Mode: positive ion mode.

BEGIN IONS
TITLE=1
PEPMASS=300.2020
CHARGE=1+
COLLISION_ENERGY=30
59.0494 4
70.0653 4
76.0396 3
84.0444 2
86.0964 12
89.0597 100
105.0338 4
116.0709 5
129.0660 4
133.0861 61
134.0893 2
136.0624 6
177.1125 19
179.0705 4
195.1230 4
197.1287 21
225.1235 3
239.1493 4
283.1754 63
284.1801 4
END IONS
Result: Likely Hexaethylene glycol, OCCOCCOCCOCCOCCOCCO (C12H26O7, [M+NH4]+). It comes off at 137 s.
Chance of each structure for C12H26O7 [M+NH4]+: Hexaethylene glycol, OCCOCCOCCOCCOCCOCCO 0.83; none of these 0.17
Peak formulas, by exact mass: 89.0597: C4H9O2+; 133.0861: C6H13O3+; 283.1754: C12H27O7+

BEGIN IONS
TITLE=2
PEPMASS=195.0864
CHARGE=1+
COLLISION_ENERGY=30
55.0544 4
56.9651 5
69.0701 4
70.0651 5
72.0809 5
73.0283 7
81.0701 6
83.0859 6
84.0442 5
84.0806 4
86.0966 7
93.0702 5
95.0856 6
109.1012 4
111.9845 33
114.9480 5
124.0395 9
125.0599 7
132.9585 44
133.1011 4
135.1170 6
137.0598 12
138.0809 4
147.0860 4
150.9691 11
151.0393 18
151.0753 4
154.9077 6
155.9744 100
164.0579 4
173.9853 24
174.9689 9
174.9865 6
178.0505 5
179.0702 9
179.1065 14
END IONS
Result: Tentative composition C7H15O6+. A better scan would help confirm this. Some main peaks are unassigned, so the spectrum may be mixed. It comes off at 89 s.

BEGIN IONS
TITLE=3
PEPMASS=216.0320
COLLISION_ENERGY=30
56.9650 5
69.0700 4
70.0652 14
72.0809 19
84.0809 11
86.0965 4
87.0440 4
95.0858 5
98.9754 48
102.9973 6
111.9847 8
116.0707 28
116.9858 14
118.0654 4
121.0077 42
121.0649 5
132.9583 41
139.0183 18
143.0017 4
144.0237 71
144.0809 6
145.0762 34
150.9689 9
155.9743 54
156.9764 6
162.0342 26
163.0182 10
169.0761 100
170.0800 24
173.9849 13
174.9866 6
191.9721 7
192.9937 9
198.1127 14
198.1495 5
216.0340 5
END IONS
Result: Small ions: 121.0649 C8H9O+, 70.0652 C4H8N+. The spectrum may be mixed. It comes off at 132 s.

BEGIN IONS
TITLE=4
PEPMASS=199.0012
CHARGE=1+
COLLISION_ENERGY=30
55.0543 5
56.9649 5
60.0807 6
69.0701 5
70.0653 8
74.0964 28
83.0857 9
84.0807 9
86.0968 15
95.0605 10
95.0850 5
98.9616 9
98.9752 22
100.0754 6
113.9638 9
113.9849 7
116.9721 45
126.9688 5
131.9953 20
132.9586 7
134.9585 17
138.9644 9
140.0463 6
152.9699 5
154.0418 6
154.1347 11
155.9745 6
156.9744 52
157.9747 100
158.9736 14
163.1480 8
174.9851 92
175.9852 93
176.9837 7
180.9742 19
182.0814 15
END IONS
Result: Reads as inorganic or metal-containing ion. It comes off at 104 s.

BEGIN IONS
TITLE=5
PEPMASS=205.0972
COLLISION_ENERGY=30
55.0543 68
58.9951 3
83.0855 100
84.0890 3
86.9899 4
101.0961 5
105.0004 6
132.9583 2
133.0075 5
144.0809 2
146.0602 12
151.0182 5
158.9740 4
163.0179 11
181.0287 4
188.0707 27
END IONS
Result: Ion formula C11H13N2O2+; adduct and structure open. The spectrum may be mixed. It comes off at 106 s.

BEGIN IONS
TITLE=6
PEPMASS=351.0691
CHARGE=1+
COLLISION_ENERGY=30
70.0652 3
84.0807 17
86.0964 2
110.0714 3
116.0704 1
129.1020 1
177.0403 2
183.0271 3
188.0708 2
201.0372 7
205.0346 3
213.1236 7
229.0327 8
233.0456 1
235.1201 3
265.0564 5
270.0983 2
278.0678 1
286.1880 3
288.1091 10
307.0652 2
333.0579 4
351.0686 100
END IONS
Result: Mass differences fit H2O to 333.0579. Small ions: 129.1020 C6H13N2O+, 116.0704 C5H10NO2+, 110.0714 C5H8N3+, 86.0964 C5H12N+, 84.0807 C5H10N+, 70.0652 C4H8N+. It comes off at 109 s.

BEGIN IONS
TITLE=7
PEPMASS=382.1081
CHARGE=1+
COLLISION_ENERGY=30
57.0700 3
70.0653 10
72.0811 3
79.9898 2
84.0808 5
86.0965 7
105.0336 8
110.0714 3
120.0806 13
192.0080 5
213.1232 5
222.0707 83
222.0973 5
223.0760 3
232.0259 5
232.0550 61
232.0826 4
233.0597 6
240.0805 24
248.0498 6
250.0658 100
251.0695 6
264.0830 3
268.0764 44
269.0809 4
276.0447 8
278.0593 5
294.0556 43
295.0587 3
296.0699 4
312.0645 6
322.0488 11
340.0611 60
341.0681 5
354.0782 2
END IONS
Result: Tentative formulas, best first: C21H17FNO5+ (score 0.29, explains 89%). Mass differences fit C3H6 to 340.0611, C5H8O4 to 250.0658. Small ions: 120.0806 C8H10N+, 86.0965 C5H12N+, 70.0653 C4H8N+. It comes off at 135 s.

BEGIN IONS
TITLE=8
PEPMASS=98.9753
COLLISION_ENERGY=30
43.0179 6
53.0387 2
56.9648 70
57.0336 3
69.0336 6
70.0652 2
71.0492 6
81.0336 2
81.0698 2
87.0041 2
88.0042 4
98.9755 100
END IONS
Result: Mass differences fit C2H2O to 56.9648. It comes off at 112 s.

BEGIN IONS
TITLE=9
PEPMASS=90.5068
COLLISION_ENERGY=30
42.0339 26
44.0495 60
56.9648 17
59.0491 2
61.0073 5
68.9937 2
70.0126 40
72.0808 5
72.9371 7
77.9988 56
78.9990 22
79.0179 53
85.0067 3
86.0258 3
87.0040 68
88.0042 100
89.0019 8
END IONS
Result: Not annotated. The spectrum may be mixed. It comes off at 132 s.

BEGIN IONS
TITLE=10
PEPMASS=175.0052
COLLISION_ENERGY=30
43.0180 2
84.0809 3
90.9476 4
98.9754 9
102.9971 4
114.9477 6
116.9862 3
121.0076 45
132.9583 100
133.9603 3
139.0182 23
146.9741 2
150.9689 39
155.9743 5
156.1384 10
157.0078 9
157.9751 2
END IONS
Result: Reads as inorganic or metal-containing ion. It comes off at 89 s.

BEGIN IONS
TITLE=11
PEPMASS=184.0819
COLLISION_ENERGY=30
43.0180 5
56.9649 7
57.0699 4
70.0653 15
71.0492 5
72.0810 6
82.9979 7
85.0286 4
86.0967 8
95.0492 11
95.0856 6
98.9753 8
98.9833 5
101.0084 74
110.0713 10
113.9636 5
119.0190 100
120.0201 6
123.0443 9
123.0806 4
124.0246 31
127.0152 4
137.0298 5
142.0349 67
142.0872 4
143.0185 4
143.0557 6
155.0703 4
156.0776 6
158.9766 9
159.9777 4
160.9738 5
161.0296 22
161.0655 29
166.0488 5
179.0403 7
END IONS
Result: Mass differences fit C3H6 to 142.0349. Small ions: 110.0713 C5H8N3+. It comes off at 92 s.

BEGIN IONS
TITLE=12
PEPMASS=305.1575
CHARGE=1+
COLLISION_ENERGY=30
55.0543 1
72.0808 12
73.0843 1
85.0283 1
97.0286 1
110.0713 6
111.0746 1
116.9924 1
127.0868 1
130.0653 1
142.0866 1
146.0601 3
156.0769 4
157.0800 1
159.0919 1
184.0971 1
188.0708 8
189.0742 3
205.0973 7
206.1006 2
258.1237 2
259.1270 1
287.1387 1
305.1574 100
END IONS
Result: Tentative composition C12H26NaO7+. Another ion of the same compound would help confirm this. It comes off at 138 s.

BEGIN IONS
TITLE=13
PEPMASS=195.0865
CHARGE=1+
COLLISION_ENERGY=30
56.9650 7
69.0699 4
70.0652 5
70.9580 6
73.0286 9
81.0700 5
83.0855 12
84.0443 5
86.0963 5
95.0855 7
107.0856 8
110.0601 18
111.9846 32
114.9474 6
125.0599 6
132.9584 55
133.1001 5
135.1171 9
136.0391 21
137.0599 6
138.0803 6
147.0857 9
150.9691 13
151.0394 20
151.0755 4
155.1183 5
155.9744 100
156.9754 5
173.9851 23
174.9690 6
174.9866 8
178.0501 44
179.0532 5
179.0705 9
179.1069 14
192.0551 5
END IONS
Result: Small ions: 110.0601 C6H8NO+, 73.0286 C3H5O2+. It comes off at 111 s.

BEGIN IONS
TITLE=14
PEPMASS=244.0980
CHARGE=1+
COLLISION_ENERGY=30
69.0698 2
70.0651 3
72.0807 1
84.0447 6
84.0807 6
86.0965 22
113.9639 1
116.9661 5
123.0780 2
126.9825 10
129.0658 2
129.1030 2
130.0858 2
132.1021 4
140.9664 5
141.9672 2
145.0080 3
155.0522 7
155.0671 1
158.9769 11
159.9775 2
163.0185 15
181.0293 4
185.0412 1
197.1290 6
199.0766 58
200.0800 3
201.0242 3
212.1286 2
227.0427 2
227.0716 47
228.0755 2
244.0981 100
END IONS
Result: Likely formula C9H19NO3S ([M+Na]+, ion C9H19NNaO3S+). It comes off at 132 s.
Chance of each structure for C9H19NO3S [M+Na]+: 3-sulfanylhexan-1-ol-cysteine, CCCC(CCO)SCC(N)C(=O)O 0.14; none of these 0.86
Peak formulas, by exact mass: 70.0651: C4H8N+; 84.0447: C4H6NO+; 84.0807: C5H10N+; 86.0965: C5H12N+; 126.9825: C3H4NaO2S+; 132.1021: C6H14NO2+; 155.0522: C8H11OS+; 199.0766: C8H16NaO2S+; 227.0716: C9H16NaO3S+; 244.0981: C9H19NNaO3S+ precursor

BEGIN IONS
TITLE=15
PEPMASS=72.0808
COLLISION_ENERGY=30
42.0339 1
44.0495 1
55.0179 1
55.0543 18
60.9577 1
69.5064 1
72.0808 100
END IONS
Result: Ion formula C4H10N+; adduct and structure open. It comes off at 135 s.
Peak formulas, by exact mass: 55.0543: C4H7+; 72.0808: C4H10N+ precursor

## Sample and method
Organism: Medicago sativa (alfalfa silage)
MS platform: Thermo Orbitrap Exploris 120
Method: positive mode
Treatment: Lactiplantibacillus plantarum BX62 inoculation
Material: alfalfa silage
Sample: sample source: BX62 Silage; chromatography: Reversed phase; Phenomenex Kinetex HILIC (50 x 2.1 mm, 2.6 μm); factor: BX62 inoculation
Title: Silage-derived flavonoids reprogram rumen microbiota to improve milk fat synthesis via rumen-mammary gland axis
